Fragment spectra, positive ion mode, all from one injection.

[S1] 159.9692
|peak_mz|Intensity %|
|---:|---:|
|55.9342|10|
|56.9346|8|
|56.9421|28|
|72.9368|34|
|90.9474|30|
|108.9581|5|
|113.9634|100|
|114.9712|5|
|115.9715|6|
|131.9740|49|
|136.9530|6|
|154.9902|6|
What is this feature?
Likely inorganic or metal-containing ion. Elutes at 14.1 min.

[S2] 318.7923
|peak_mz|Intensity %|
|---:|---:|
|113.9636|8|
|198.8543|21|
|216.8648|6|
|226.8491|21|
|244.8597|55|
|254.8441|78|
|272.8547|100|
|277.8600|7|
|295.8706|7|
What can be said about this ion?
Likely inorganic or metal-containing ion. Elutes at 14.2 min.

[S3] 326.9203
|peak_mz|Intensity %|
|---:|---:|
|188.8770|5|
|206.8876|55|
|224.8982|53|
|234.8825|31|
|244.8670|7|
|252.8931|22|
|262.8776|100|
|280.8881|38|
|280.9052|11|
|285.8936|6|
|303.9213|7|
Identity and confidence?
Likely inorganic or metal-containing ion. Elutes at 14.1 min.

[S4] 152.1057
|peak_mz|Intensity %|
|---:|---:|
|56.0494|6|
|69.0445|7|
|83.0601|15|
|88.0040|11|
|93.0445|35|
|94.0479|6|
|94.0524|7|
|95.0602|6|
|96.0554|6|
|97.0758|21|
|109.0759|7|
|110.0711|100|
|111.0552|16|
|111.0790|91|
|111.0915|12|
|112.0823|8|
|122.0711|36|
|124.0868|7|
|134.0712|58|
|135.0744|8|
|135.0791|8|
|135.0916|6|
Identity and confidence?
By mass alone: 124.0868 C6H10N3+, 122.0711 C6H8N3+, 111.0915 C6H11N2+, 110.0711 C5H8N3+, 109.0759 C6H9N2+, 97.0758 C5H9N2+, 96.0554 C4H6N3+, 95.0602 C5H7N2+, 93.0445 C5H5N2+, 83.0601 C4H7N2+, 56.0494 C3H6N+. Commonly read as 110.0711 (histidine immonium), though other structures fit. Elutes at 13.8 min.

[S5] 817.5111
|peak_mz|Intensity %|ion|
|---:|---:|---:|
|353.2655|16|C19H38NaO4+|
|579.2811|11||
|591.4952|100|C35H68NaO5+|
|817.5094|40|C41H78NaO12S+ precursor|
Best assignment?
Tentatively the lipid SQDG 32:0 (C41H78O12S, [M+Na]+). Elutes at 13.7 min.

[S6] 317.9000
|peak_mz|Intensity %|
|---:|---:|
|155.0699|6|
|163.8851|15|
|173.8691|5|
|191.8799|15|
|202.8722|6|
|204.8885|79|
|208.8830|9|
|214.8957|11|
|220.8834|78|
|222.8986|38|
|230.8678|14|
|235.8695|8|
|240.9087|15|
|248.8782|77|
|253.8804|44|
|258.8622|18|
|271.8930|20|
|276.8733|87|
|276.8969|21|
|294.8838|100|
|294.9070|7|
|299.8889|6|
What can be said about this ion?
Likely inorganic or metal-containing ion. Elutes at 14.4 min.

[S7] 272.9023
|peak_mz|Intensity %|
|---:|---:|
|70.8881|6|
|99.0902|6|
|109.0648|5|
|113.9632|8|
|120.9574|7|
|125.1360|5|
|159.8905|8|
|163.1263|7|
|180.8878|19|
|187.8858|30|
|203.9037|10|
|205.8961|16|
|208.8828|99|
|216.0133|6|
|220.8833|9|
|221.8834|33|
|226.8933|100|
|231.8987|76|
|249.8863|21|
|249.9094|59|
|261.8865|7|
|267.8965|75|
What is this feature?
Likely inorganic or metal-containing ion. Elutes at 14.1 min.

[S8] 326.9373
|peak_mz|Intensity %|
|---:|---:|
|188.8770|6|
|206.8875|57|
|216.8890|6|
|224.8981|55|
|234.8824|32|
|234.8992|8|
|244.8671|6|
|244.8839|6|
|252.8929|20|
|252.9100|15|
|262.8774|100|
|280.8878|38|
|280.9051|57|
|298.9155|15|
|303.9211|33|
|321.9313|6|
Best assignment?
Likely inorganic or metal-containing ion. Elutes at 14.3 min.

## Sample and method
Acquired on: Orbitrap Fusion Lumos
Run type: blank
Method: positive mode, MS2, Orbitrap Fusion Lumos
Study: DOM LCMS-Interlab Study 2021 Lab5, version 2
